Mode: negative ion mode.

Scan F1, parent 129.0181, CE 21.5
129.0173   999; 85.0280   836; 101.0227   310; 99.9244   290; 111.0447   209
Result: Likely inorganic or metal-containing ion. A better scan would help confirm this. The spectrum may be mixed. Eluted at 1505 s.

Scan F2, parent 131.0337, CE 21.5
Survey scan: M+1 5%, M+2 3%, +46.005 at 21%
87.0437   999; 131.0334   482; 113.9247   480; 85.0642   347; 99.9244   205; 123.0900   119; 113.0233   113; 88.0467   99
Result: Mass differences fit H2O to 113.0233, CO2 to 87.0437. Eluted at 1505 s.

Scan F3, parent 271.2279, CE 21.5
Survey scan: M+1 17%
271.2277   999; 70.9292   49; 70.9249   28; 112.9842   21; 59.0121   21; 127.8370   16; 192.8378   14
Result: Ion formula probably C16H31O3-. A better scan would help confirm this. Eluted at 1505 s.

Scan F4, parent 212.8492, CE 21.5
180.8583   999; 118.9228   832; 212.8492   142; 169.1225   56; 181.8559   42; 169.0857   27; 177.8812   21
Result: Likely inorganic or metal-containing ion. The spectrum may be mixed. Eluted at 1505 s.

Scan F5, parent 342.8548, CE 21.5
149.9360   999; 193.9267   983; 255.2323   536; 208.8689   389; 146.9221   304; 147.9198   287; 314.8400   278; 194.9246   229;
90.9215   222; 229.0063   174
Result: Likely inorganic or metal-containing ion. Eluted at 1504 s.

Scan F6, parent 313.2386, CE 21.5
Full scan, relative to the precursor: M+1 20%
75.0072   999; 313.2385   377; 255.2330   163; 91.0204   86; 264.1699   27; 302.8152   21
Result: C18H33O4-; most likely C18H34O4 as [M-H]-. No structure assigned. Some main peaks are unassigned, so the spectrum may be mixed. Eluted at 1505 s.

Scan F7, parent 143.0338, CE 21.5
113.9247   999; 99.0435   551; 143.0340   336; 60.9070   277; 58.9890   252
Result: Likely inorganic or metal-containing ion. A better scan would help confirm this. The spectrum may be mixed. Eluted at 1506 s.

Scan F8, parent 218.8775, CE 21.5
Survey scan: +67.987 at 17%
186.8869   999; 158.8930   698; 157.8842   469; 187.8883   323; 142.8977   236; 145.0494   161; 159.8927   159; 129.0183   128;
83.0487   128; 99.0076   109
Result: Likely inorganic or metal-containing ion. Eluted at 1506 s.

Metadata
Sample origin: Solanum lycopersicum
Acquired on: Thermo Q Exactive Plus Orbitrap
Preparation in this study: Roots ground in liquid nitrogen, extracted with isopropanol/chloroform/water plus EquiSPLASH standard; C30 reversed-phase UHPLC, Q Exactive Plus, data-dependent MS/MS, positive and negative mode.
Method: C30 reversed phase, negative mode
Treatment: hypoxia (48 h waterlogging)
Strain: Moneymaker
Extract: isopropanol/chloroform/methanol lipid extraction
Material: roots
Study: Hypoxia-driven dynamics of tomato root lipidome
